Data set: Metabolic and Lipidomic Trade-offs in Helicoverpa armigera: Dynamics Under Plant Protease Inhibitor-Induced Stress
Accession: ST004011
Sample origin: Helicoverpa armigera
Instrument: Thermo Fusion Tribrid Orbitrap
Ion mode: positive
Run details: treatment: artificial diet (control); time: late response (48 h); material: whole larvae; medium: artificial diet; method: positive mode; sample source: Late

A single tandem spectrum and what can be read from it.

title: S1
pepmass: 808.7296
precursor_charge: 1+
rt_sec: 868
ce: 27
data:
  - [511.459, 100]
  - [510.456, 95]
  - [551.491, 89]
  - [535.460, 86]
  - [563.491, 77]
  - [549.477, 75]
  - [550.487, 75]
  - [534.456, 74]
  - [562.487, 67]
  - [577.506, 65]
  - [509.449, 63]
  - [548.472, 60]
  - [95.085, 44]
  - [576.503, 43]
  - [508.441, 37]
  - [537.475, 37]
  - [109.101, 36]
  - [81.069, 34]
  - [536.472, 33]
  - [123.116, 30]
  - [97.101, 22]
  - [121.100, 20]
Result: Tentative composition C50H96NO6+. The selected precursor is its M+2 isotope peak.
